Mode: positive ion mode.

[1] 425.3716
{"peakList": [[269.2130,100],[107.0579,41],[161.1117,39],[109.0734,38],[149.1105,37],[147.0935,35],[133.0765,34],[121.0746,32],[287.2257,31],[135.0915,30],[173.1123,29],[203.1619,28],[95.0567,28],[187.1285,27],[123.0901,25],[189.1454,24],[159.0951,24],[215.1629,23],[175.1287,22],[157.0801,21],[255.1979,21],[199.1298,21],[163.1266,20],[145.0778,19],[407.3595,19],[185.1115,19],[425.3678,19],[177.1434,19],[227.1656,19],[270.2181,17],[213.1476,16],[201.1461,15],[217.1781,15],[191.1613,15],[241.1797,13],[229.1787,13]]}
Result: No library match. No confident formula. Mass differences fit H2O to 407.3595. Fragments with one fitting formula: 135.0915 C8H11N2+, 133.0765 C8H9N2+. Retention time: 6.4 min.

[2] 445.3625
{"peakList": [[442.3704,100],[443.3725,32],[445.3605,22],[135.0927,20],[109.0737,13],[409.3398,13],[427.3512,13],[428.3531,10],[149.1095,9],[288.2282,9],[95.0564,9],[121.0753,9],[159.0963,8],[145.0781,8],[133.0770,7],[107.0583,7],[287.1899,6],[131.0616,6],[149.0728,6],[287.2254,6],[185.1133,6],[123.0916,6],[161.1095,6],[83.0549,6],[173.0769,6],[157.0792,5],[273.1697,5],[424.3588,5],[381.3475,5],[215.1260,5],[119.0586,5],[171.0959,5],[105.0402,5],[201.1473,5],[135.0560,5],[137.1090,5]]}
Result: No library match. No confident formula. Mass differences fit H2O to 427.3512, 2 H2O to 409.3398. Fragments with one fitting formula: 123.0916 C7H11N2+. Retention time: 6.5 min.

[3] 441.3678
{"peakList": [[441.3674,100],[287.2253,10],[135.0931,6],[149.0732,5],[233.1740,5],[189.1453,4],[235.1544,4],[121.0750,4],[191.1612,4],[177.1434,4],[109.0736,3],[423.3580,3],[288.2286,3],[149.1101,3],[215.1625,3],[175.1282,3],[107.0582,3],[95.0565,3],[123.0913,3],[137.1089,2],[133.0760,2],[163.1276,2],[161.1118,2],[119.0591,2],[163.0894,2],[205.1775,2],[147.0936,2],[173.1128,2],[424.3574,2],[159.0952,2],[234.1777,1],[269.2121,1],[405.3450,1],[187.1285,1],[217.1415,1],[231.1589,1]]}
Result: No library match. No confident formula. Mass differences fit 2 H2O to 405.3450. Fragments with one fitting formula: 133.0760 C8H9N2+, 123.0913 C7H11N2+. Retention time: 6.6 min.

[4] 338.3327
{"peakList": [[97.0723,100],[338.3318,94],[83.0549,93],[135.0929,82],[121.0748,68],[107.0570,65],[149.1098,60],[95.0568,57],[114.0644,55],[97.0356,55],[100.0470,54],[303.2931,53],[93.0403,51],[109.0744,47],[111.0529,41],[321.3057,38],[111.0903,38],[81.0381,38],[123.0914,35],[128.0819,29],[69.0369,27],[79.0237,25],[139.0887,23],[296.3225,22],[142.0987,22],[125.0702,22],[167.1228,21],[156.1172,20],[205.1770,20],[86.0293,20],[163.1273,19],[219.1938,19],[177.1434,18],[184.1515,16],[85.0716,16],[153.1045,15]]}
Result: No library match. No confident formula. Mass differences fit NH3 to 321.3057, C2H2O to 296.3225. Fragments with one fitting formula: 128.0819 C5H10N3O+, 123.0914 C7H11N2+. Retention time: 6.8 min.

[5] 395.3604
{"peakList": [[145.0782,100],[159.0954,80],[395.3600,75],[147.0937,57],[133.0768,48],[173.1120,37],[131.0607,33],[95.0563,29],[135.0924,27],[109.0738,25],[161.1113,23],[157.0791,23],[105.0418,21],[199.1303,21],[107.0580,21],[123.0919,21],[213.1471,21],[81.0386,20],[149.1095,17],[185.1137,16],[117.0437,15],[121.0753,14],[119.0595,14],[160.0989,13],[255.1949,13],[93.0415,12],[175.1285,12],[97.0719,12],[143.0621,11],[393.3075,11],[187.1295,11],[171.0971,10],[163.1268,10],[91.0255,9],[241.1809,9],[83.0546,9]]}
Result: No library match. No confident formula. Fragments with one fitting formula: 131.0607 C8H7N2+, 123.0919 C7H11N2+. Retention time: 6.8 min.

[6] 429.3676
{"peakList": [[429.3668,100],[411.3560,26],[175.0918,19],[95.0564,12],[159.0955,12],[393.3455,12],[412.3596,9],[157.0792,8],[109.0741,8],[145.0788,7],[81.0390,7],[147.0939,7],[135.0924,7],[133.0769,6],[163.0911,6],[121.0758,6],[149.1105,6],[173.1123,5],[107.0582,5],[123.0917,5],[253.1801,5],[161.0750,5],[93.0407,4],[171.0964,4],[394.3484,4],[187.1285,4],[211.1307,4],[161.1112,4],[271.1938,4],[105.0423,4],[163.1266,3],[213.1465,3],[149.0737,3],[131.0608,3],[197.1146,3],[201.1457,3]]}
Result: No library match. No confident formula. Mass differences fit H2O to 411.3560, 2 H2O to 393.3455. Fragments with one fitting formula: 131.0608 C8H7N2+, 123.0917 C7H11N2+, 121.0758 C7H9N2+. Retention time: 7.0 min.

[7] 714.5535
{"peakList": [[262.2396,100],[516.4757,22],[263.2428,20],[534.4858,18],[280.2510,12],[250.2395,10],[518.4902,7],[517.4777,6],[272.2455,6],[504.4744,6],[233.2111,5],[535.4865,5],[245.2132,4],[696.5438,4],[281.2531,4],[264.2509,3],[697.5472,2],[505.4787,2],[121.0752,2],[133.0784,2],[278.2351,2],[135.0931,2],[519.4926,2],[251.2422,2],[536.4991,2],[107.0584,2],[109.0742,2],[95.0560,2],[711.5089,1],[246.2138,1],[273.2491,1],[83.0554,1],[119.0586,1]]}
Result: Tentative composition C40H76NO9+. Retention time: 7.0 min.

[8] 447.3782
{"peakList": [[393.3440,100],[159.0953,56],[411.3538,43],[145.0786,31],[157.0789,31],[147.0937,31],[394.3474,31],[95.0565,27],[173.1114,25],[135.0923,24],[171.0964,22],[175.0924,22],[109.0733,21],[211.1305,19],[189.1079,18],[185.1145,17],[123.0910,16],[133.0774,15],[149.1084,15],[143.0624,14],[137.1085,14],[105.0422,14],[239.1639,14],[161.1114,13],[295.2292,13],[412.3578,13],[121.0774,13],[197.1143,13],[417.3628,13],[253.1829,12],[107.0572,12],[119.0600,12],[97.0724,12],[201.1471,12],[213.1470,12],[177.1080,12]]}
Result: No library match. No confident formula. Fragments with one fitting formula: 119.0600 C7H7N2+. Retention time: 7.0 min.

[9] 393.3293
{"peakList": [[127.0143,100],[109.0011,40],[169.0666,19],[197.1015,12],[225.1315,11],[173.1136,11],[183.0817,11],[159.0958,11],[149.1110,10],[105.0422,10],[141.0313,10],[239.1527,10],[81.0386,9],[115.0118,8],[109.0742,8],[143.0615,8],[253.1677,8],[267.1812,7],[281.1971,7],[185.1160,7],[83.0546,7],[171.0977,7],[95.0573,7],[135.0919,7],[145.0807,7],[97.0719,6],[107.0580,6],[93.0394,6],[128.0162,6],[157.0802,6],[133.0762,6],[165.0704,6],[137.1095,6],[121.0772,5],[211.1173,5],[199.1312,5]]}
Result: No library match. No confident formula. Fragments with one fitting formula: 165.0704 C13H9+, 135.0919 C8H11N2+, 133.0762 C8H9N2+. Retention time: 7.1 min.

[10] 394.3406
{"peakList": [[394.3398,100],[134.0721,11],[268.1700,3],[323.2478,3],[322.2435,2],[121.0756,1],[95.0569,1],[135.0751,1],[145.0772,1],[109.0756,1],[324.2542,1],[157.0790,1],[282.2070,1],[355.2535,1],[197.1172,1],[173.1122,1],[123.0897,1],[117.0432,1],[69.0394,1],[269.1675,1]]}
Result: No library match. No confident formula. Fragments with one fitting formula: 121.0756 C7H9N2+, 109.0756 C6H9N2+. Retention time: 7.2 min.

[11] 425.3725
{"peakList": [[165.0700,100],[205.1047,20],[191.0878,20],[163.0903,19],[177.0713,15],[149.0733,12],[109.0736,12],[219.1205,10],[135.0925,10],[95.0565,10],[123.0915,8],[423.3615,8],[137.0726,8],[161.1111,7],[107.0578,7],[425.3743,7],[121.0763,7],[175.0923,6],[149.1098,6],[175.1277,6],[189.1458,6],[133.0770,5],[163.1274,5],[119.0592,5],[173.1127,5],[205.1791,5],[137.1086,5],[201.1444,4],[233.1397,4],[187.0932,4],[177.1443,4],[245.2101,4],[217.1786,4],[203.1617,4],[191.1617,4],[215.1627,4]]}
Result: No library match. No confident formula. Fragments with one fitting formula: 123.0915 C7H11N2+, 121.0763 C7H9N2+. Retention time: 7.3 min.

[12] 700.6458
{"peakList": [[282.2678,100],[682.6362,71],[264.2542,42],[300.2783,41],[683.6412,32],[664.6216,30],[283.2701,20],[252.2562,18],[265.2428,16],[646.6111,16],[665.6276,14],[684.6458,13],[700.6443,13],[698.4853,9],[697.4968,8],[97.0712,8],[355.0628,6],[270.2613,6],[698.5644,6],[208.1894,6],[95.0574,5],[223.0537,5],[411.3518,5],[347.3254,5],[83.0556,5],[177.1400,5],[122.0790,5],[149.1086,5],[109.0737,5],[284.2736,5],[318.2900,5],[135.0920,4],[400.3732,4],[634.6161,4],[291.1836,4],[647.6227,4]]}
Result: Tentative composition C42H86NO6+. A better scan would help confirm this. Retention time: 7.4 min.

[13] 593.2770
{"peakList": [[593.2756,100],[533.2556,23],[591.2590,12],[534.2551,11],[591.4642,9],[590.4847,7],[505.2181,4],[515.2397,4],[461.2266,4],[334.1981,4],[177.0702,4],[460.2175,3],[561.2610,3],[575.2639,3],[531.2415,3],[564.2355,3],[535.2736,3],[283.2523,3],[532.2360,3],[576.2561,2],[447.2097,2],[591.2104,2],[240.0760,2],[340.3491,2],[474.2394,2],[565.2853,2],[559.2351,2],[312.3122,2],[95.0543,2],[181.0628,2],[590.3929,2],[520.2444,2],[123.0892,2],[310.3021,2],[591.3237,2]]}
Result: Tentative composition C35H37N4O5+. Retention time: 7.7 min.

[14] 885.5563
{"peakList": [[885.5565,100,"precursor"],[607.2558,45,"C35H35N4O6+"],[547.2350,25,"C33H31N4O4+"],[608.2573,18],[606.2496,11],[609.2663,10],[548.2354,10],[575.2612,8],[825.5330,6],[579.2617,5],[576.2642,4],[610.2711,4],[882.6583,4],[591.2623,4],[531.2385,3,"C33H31N4O3+"],[827.5552,3],[593.2704,3],[549.2390,3],[533.2510,2],[515.2477,2],[826.5479,2],[883.6667,2],[858.5685,2],[594.2771,2],[592.2572,2],[580.2651,2],[857.5619,1],[870.5580,1],[503.2402,1],[881.6367,1],[883.5678,1],[516.2551,1],[577.2692,1],[883.7516,1]]}
Result: Likely formula C55H72N4O6 ([M+H]+, ion C55H73N4O6+). Class: Tetrapyrroles and derivatives. Estimated probability 0.86. Retention time: 7.8 min.
Candidates for C55H72N4O6 [M+H]+, with the chance of each: C=CC1=C(C)C2=NC1=CC1=NC(=C(CC)C1=CO)C=c1[nH]c3c(c1C)C(=O)C(C(=O)OC)C=3C1=NC(=C2)C(C)C1CCC(=O)OCC=C(C)CCCC(C)CCCC(C)CCCC(C)C: 30%; C=CC1=C(C)C2=NC1=CC1=NC(=CC3=NC4=C(C5=NC(=C2)C(C)C5CCC(=O)OCC=C(C)CCCC(C)CCCC(C)CCCC(C)C)C(O)(C(=O)OC)C(=O)C4=C3C)C(CC)=C1C: 7%; C=CC1=C2C=C3N=C(C=c4[nH]c5c(c4C)C(=O)C(C(=O)OC)C=5C4=NC(=CC(=N2)C1=CO)C(C)C4CCC(=O)OCC=C(C)CCCC(C)CCCC(C)CCCC(C)C)C(CC)=C3C: 4%; not listed: 59%

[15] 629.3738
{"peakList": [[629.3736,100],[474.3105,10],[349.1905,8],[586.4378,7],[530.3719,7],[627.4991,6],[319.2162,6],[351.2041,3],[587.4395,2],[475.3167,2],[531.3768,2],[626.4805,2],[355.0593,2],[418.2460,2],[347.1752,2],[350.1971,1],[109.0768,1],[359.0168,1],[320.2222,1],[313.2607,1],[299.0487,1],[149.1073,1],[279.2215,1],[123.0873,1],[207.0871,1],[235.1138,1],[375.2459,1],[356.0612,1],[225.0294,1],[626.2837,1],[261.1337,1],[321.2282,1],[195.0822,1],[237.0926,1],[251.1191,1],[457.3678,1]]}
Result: Tentative composition C38H55NaO4P+. Another ion of the same compound would help confirm this. Retention time: 7.8 min.

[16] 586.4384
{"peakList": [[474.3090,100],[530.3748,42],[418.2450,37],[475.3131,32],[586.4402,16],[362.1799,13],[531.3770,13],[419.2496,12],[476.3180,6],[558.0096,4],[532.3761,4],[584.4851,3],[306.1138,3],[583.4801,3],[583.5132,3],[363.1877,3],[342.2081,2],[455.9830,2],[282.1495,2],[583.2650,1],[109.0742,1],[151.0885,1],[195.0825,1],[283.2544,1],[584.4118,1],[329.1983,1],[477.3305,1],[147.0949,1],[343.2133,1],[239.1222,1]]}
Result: Tentative composition C36H61NO3P+. A better scan would help confirm this. Retention time: 7.9 min.

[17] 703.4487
{"peakList": [[551.3271,100],[495.2638,84,"C28H41NaO4P+"],[607.3893,83],[663.4550,53,"C42H64O4P+ (loss of HNaO)"],[439.1998,15,"C24H33NaO4P+"],[701.4120,7],[496.2641,5],[552.3257,4],[608.3932,3],[383.1310,2],[664.4581,2],[440.1989,1]]}
Result: Tentative composition C42H65NaO5P+. Estimated probability 0.87. Retention time: 8.5 min.

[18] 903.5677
{"peakList": [[903.5676,100,"precursor"],[520.2443,65,"C29H34N3O6+"],[606.2834,58],[607.2872,22],[521.2478,22],[519.2366,19],[886.5640,18],[575.2648,18,"C35H35N4O4+"],[492.2498,16,"C28H34N3O5+"],[460.2215,14,"C24H32N2O7+•"],[548.2754,12,"C31H38N3O6+"],[661.3032,10,"C39H41N4O6+"],[593.2759,10,"C35H37N4O5+"],[635.2870,10,"C37H39N4O6+"],[887.5676,10],[885.5571,8],[515.2419,7,"C32H35O6+"],[505.2200,7,"C28H31N3O6+•"],[493.2522,6],[576.2672,6],[547.2677,6],[461.2262,5],[608.2903,5],[636.2905,4],[662.3063,4],[549.2799,4],[594.2775,4],[522.2496,4],[703.3513,4],[533.2526,4,"C32H37O7+"],[459.2134,3,"C24H31N2O7+"],[888.5698,3],[605.2760,3,"C36H37N4O5+"],[506.2251,3],[516.2461,2],[578.2872,2]]}
Result: Tentative composition C55H75N4O7+. A better scan would help confirm this. Estimated probability 0.53. Retention time: 8.7 min.

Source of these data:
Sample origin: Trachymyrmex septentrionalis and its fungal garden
Acquired on: impact HD
Study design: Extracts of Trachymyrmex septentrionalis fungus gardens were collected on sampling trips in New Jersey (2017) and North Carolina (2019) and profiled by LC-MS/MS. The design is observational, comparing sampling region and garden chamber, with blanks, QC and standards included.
Latitude and longitude as deposited: 35.86 N, 78.76 W
Material: fungus garden
Extract: dichloromethane:methanol 2:1
Data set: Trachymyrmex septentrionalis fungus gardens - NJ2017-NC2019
Tags: Trachymyrmex septentrionalis, Fungus garden, Fungus-growing ants
